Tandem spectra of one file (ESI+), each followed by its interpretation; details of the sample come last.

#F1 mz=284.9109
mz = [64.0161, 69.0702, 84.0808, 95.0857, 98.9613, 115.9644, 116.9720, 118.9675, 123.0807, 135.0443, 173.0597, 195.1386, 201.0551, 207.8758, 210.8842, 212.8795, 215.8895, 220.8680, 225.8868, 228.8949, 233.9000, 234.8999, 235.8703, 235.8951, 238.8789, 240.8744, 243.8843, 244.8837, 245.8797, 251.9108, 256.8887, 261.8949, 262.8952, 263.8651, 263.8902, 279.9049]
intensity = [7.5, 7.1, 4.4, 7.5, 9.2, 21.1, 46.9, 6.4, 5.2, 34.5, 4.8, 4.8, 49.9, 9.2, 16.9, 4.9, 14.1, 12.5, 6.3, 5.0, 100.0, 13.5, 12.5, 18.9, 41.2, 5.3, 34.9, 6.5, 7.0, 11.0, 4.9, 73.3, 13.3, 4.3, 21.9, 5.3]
Reads as inorganic or metal-containing ion. Retention 4.9 min.

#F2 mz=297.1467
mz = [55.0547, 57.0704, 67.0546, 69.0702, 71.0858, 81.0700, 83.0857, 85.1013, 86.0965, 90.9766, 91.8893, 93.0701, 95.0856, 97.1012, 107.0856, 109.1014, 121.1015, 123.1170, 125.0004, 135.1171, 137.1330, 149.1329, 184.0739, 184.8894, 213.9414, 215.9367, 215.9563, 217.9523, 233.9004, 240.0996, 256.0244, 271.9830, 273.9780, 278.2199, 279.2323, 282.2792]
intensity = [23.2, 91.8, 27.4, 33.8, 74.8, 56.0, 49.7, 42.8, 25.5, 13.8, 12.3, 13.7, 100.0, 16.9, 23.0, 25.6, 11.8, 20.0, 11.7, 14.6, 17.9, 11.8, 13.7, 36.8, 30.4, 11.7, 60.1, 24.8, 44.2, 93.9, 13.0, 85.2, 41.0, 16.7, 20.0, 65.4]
Small ions: 149.1329 C11H17+, 137.1330 C10H17+, 135.1171 C10H15+, 123.1170 C9H15+, 121.1015 C9H13+, 109.1014 C8H13+, 107.0856 C8H11+, 97.1012 C7H13+, 95.0856 C7H11+, 93.0701 C7H9+, 86.0965 C5H12N+, 85.1013 C6H13+, 83.0857 C6H11+, 81.0700 C6H9+, 71.0858 C5H11+, 69.0702 C5H9+, 67.0546 C5H7+, 57.0704 C4H9+, 55.0547 C4H7+. No formula scored well. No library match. Retention 5.1 min.

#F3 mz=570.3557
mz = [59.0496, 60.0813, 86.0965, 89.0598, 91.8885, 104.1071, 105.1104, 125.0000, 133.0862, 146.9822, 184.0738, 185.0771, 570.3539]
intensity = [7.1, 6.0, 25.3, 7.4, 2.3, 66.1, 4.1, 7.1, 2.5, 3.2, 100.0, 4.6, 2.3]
C30H53NO7P+; most likely C30H52NO7P as [M+H]+. No structure assigned. Class: Glycerophospholipids. Retention 5.2 min.
Peaks:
  m/z 59.0496 C3H7O+
  m/z 60.0813 C3H10N+
  m/z 86.0965 C5H12N+
  m/z 104.1071 C5H14NO+
  m/z 125.0000 C2H6O4P+
  m/z 184.0738 C5H15NO4P+
  m/z 570.3539 C30H53NO7P+ precursor

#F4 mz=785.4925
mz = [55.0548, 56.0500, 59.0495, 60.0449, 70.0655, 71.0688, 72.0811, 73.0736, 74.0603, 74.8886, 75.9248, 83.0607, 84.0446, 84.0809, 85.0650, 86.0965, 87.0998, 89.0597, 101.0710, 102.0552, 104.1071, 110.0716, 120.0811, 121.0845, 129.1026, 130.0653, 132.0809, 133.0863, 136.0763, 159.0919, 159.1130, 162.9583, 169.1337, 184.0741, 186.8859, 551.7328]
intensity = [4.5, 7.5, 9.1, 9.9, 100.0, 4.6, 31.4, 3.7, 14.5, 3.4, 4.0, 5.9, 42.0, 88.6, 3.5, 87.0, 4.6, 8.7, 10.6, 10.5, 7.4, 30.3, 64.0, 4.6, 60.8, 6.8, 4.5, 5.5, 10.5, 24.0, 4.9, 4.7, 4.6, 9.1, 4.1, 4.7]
Small ions: 159.0919 C10H11N2+, 136.0763 C8H10NO+, 133.0863 C6H13O3+, 130.0653 C9H8N+, 129.1026 C6H13N2O+, 120.0811 C8H10N+, 110.0716 C5H8N3+, 104.1071 C5H14NO+, 102.0552 C4H8NO2+, 101.0710 C4H9N2O+, 89.0597 C4H9O2+, 86.0965 C5H12N+, 84.0809 C5H10N+, 84.0446 C4H6NO+, 83.0607 C4H7N2+, 74.0603 C3H8NO+, 72.0811 C4H10N+, 70.0655 C4H8N+, 60.0449 C2H6NO+, 59.0495 C3H7O+, 56.0500 C3H6N+. Possible markers: 159.0919 (tryptophan immonium), 120.0811 (phenylalanine immonium), 110.0716 (histidine immonium). No formula scored well. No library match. Retention 5.3 min.

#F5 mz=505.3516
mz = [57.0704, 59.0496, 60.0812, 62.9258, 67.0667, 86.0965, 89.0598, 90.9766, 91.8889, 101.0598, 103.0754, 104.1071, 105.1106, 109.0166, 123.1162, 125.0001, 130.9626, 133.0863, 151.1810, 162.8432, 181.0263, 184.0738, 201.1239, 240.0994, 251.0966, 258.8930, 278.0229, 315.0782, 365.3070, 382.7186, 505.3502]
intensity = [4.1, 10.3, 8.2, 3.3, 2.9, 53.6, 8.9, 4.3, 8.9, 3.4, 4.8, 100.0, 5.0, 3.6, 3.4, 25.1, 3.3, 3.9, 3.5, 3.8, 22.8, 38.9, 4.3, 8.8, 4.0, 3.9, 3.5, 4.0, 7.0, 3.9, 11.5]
Small ions: 104.1071 C5H14NO+, 89.0598 C4H9O2+, 86.0965 C5H12N+, 60.0812 C3H10N+, 59.0496 C3H7O+. Possible markers: 104.1071 (choline). No formula scored well. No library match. Retention 5.5 min.

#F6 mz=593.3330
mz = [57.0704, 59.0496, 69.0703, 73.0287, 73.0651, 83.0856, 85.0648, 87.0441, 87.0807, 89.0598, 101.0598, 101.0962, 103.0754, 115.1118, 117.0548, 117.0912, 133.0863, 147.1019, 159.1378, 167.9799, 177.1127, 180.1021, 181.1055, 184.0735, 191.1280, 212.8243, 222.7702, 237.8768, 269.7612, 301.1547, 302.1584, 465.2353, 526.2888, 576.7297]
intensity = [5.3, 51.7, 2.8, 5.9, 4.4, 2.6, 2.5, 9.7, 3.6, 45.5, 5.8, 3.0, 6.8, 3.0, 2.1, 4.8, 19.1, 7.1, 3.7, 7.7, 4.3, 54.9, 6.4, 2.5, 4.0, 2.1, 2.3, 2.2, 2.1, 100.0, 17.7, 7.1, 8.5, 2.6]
Ion formula probably C33H45N4O6+. Class: Tetrapyrroles and derivatives. Retention 5.7 min.
Peaks:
  m/z 57.0704 C4H9+
  m/z 59.0496 C3H7O+
  m/z 73.0287 C3H5O2+
  m/z 73.0651 C4H9O+
  m/z 87.0441 C4H7O2+
  m/z 101.0598 C5H9O2+
  m/z 103.0754 C5H11O2+
  m/z 117.0912 C6H13O2+
  m/z 147.1019 C7H15O3+
  m/z 180.1021 C10H14NO2+
  m/z 191.1280 C9H19O4+
  m/z 301.1547 C17H21N2O3+

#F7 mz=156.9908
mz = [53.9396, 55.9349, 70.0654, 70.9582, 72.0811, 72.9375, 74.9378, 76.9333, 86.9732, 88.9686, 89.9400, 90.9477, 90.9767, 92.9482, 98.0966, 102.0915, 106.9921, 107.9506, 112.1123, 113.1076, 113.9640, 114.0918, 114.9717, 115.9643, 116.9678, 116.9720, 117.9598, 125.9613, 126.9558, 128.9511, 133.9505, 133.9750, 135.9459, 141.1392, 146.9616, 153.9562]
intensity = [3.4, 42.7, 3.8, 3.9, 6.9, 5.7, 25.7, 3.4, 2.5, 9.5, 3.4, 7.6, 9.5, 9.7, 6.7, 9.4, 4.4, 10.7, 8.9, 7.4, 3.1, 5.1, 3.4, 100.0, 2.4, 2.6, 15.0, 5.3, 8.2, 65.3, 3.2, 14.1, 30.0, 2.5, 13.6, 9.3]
Reads as inorganic or metal-containing ion. Retention 5.9 min.

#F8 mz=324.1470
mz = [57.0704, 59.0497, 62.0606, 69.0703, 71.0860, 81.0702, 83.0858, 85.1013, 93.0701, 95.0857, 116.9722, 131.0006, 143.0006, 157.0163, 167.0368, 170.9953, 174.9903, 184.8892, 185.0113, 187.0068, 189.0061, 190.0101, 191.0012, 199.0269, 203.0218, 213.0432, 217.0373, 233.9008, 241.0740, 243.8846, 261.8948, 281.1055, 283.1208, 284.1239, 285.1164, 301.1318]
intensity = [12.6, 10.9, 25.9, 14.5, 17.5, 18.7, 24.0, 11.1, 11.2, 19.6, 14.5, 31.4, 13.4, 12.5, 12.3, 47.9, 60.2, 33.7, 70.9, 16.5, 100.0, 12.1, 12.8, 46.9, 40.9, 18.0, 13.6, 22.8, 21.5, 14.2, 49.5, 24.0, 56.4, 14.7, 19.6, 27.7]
Small ions: 95.0857 C7H11+, 93.0701 C7H9+, 85.1013 C6H13+, 83.0858 C6H11+, 81.0702 C6H9+, 71.0860 C5H11+, 69.0703 C5H9+, 62.0606 C2H8NO+, 59.0497 C3H7O+, 57.0704 C4H9+. No formula scored well. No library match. Retention 5.9 min.

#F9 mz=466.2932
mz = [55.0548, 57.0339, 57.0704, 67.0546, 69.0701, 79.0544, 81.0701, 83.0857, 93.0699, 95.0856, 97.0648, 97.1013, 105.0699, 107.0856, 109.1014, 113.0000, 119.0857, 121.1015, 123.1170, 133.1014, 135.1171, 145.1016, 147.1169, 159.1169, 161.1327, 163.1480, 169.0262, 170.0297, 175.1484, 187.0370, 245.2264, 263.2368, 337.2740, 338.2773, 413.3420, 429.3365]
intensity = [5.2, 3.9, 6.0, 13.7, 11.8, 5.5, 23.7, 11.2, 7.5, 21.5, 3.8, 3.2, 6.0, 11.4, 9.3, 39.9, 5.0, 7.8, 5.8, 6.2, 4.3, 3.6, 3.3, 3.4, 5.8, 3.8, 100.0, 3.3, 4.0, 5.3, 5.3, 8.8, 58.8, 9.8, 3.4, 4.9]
[M+NH4]+ of C22H41O7P; a weak lead is CCCCCC=CCC=CCCCCCCCC(=O)OCC(O)COP(=O)(O)OC or something close to it. Class: Glycerophospholipids. Retention 6.1 min.
Peaks:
  m/z 55.0548 C4H7+
  m/z 57.0704 C4H9+
  m/z 67.0546 C5H7+
  m/z 69.0701 C5H9+
  m/z 79.0544 C6H7+
  m/z 81.0701 C6H9+
  m/z 83.0857 C6H11+
  m/z 93.0699 C7H9+
  m/z 95.0856 C7H11+
  m/z 105.0699 C8H9+
  m/z 107.0856 C8H11+
  m/z 109.1014 C8H13+
  m/z 113.0000 CH6O4P+
  m/z 119.0857 C9H11+
  m/z 121.1015 C9H13+
  m/z 123.1170 C9H15+
  m/z 133.1014 C10H13+
  m/z 135.1171 C10H15+
  m/z 161.1327 C12H17+
  m/z 169.0262 C4H10O5P+
  m/z 175.1484 C13H19+
  m/z 187.0370 C4H12O6P+
  m/z 245.2264 C18H29+
  m/z 263.2368 C18H31O+
  m/z 337.2740 C21H37O3+
Chance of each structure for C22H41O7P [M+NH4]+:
  CCCCCC=CCC=CCCCCCCCC(=O)OCC(O)COP(=O)(O)OC (0.57)
  none of these (0.43)

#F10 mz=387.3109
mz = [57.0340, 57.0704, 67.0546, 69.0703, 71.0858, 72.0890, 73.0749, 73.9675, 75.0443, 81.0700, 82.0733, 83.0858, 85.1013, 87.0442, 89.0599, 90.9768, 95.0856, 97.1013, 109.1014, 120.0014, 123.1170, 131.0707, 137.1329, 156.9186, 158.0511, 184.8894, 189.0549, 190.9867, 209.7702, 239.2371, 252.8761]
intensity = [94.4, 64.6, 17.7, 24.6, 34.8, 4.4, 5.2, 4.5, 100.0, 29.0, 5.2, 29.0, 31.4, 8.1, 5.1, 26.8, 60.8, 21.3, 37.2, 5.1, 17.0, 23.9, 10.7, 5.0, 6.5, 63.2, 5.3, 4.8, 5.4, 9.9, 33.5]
C22H43O5+; most likely C22H42O5 as [M+H]+. No structure assigned. Retention 6.2 min.
Peaks:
  m/z 57.0340 C3H5O+
  m/z 57.0704 C4H9+
  m/z 67.0546 C5H7+
  m/z 69.0703 C5H9+
  m/z 71.0858 C5H11+
  m/z 75.0443 C3H7O2+
  m/z 81.0700 C6H9+
  m/z 83.0858 C6H11+
  m/z 85.1013 C6H13+
  m/z 87.0442 C4H7O2+
  m/z 95.0856 C7H11+
  m/z 97.1013 C7H13+
  m/z 109.1014 C8H13+
  m/z 123.1170 C9H15+
  m/z 131.0707 C6H11O3+
  m/z 137.1329 C10H17+
  m/z 239.2371 C16H31O+

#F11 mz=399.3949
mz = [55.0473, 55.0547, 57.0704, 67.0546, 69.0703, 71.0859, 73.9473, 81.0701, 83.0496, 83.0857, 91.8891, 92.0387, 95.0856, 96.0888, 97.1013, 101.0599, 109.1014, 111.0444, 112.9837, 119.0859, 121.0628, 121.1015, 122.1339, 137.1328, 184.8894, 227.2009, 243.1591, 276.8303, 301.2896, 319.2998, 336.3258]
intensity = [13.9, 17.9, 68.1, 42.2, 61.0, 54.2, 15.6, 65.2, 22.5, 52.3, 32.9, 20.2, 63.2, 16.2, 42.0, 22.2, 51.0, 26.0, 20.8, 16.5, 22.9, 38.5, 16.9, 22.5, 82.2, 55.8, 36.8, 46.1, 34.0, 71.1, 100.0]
Small ions: 137.1328 C10H17+, 121.1015 C9H13+, 119.0859 C9H11+, 111.0444 C6H7O2+, 109.1014 C8H13+, 101.0599 C5H9O2+, 97.1013 C7H13+, 95.0856 C7H11+, 83.0857 C6H11+, 83.0496 C5H7O+, 81.0701 C6H9+, 71.0859 C5H11+, 69.0703 C5H9+, 67.0546 C5H7+, 57.0704 C4H9+, 55.0547 C4H7+. No formula scored well. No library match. Retention 6.2 min.

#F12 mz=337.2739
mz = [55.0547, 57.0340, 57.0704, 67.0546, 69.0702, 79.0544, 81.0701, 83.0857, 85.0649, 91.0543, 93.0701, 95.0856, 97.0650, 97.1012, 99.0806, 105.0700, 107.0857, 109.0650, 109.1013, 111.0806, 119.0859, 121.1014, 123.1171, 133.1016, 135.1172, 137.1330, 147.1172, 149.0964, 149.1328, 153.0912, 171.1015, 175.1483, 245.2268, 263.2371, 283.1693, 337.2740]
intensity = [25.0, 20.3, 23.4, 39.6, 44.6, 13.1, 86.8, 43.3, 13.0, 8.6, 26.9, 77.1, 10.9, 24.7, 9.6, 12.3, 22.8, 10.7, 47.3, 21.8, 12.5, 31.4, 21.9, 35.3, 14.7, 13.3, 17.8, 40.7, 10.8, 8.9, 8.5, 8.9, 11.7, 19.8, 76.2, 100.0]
Tentatively the lipid MG 18:2 (C21H38O4, [M+H-H2O]+). Retention 6.2 min.
Peaks:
  m/z 55.0547 C4H7+
  m/z 57.0340 C3H5O+
  m/z 57.0704 C4H9+
  m/z 67.0546 C5H7+
  m/z 69.0702 C5H9+
  m/z 79.0544 C6H7+
  m/z 81.0701 C6H9+
  m/z 83.0857 C6H11+
  m/z 85.0649 C5H9O+
  m/z 91.0543 C7H7+
  m/z 93.0701 C7H9+
  m/z 95.0856 C7H11+
  m/z 97.0650 C6H9O+
  m/z 97.1012 C7H13+
  m/z 99.0806 C6H11O+
  m/z 105.0700 C8H9+
  m/z 107.0857 C8H11+
  m/z 109.0650 C7H9O+
  m/z 109.1013 C8H13+
  m/z 111.0806 C7H11O+
  m/z 119.0859 C9H11+
  m/z 121.1014 C9H13+
  m/z 123.1171 C9H15+
  m/z 133.1016 C10H13+
  m/z 135.1172 C10H15+
  m/z 137.1330 C10H17+
  m/z 147.1172 C11H15+
  m/z 149.0964 C10H13O+
  m/z 149.1328 C11H17+
  m/z 153.0912 C9H13O2+
  m/z 171.1015 C9H15O3+
  m/z 175.1483 C13H19+
  m/z 245.2268 C18H29+ (C3H8O3 lost)
  m/z 263.2371 C18H31O+ (C3H6O2 lost)
  m/z 337.2740 C21H37O3+ precursor

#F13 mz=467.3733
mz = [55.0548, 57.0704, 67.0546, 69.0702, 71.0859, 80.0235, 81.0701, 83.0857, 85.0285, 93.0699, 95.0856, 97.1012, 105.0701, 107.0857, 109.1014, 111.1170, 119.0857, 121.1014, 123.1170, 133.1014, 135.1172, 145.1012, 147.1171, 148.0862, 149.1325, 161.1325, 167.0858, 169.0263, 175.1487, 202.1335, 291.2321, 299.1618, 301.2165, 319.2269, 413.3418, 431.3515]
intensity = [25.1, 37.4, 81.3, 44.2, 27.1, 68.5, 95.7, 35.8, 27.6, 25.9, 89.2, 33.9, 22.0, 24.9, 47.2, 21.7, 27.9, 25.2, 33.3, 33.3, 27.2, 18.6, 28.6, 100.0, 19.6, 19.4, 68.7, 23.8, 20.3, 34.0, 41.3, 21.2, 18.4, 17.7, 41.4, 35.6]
Composition C28H51O5+; not identified further. Retention 6.6 min.
Peaks:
  m/z 55.0548 C4H7+
  m/z 57.0704 C4H9+
  m/z 67.0546 C5H7+
  m/z 69.0702 C5H9+
  m/z 71.0859 C5H11+
  m/z 81.0701 C6H9+
  m/z 83.0857 C6H11+
  m/z 85.0285 C4H5O2+
  m/z 93.0699 C7H9+
  m/z 95.0856 C7H11+
  m/z 97.1012 C7H13+
  m/z 105.0701 C8H9+
  m/z 107.0857 C8H11+
  m/z 109.1014 C8H13+
  m/z 111.1170 C8H15+
  m/z 119.0857 C9H11+
  m/z 121.1014 C9H13+
  m/z 123.1170 C9H15+
  m/z 133.1014 C10H13+
  m/z 135.1172 C10H15+
  m/z 145.1012 C11H13+
  m/z 147.1171 C11H15+
  m/z 149.1325 C11H17+
  m/z 161.1325 C12H17+
  m/z 167.0858 C13H11+
  m/z 175.1487 C13H19+
  m/z 291.2321 C19H31O2+
  m/z 413.3418 C28H45O2+ (3 H2O lost)
  m/z 431.3515 C28H47O3+ (2 H2O lost)

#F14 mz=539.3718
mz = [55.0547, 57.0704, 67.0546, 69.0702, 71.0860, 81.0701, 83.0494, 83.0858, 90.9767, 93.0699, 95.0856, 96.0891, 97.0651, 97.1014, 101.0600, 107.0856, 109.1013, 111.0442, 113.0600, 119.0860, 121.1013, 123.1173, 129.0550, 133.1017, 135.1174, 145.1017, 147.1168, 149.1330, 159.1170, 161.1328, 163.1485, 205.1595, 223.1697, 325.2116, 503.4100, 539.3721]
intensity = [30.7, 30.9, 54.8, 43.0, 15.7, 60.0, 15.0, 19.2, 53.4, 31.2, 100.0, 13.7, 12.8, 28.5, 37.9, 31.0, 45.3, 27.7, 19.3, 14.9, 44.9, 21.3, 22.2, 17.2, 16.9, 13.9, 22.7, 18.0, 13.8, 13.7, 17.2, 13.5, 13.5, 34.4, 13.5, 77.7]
Small ions: 163.1485 C12H19+, 161.1328 C12H17+, 159.1170 C12H15+, 149.1330 C11H17+, 147.1168 C11H15+, 145.1017 C11H13+, 135.1174 C10H15+, 133.1017 C10H13+, 129.0550 C6H9O3+, 123.1173 C9H15+, 121.1013 C9H13+, 119.0860 C9H11+, 113.0600 C6H9O2+, 111.0442 C6H7O2+, 109.1013 C8H13+, 107.0856 C8H11+, 101.0600 C5H9O2+, 97.1014 C7H13+, 97.0651 C6H9O+, 95.0856 C7H11+, 93.0699 C7H9+, 83.0858 C6H11+, 83.0494 C5H7O+, 81.0701 C6H9+, 71.0860 C5H11+, 69.0702 C5H9+, 67.0546 C5H7+, 57.0704 C4H9+, 55.0547 C4H7+. Formula candidates: C34H51O5+, score 0.17. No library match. Retention 6.6 min.

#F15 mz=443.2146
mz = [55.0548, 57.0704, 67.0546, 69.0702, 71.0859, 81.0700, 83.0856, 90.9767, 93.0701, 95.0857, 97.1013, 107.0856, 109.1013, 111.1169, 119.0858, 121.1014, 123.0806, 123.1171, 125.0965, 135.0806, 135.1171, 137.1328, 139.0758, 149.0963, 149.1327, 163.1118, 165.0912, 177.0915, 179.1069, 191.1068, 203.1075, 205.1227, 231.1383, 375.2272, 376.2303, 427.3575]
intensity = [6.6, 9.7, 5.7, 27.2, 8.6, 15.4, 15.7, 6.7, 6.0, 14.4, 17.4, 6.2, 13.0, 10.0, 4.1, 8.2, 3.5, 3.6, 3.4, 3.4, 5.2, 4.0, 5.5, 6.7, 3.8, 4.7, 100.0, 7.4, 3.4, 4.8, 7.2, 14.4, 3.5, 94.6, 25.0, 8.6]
Small ions: 149.0963 C10H13O+, 139.0758 C8H11O2+, 135.1171 C10H15+, 121.1014 C9H13+, 111.1169 C8H15+, 109.1013 C8H13+, 107.0856 C8H11+, 97.1013 C7H13+, 95.0857 C7H11+, 93.0701 C7H9+, 83.0856 C6H11+, 81.0700 C6H9+, 71.0859 C5H11+, 69.0702 C5H9+, 67.0546 C5H7+, 57.0704 C4H9+, 55.0548 C4H7+. No formula scored well. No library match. Retention 6.8 min.

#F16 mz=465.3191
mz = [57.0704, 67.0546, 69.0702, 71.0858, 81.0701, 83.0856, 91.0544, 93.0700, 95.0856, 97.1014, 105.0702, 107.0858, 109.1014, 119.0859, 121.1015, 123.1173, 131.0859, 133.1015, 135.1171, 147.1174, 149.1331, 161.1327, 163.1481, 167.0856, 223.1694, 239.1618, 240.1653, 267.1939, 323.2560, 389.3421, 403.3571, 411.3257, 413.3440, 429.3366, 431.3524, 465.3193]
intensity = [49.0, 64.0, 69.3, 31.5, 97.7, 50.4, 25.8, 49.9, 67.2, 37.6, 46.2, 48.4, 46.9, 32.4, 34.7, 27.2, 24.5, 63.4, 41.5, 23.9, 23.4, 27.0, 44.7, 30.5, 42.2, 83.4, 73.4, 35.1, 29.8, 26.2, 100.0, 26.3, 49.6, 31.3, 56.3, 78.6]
Small ions: 163.1481 C12H19+, 161.1327 C12H17+, 149.1331 C11H17+, 147.1174 C11H15+, 135.1171 C10H15+, 133.1015 C10H13+, 131.0859 C10H11+, 123.1173 C9H15+, 121.1015 C9H13+, 119.0859 C9H11+, 109.1014 C8H13+, 107.0858 C8H11+, 105.0702 C8H9+, 97.1014 C7H13+, 95.0856 C7H11+, 93.0700 C7H9+, 91.0544 C7H7+, 83.0856 C6H11+, 81.0701 C6H9+, 71.0858 C5H11+, 69.0702 C5H9+, 67.0546 C5H7+, 57.0704 C4H9+. Possible markers: 91.0544 (benzyl or tropylium). No formula scored well. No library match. Retention 6.9 min.

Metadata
Organism: Homo sapiens
Acquired on: Q Exactive
Study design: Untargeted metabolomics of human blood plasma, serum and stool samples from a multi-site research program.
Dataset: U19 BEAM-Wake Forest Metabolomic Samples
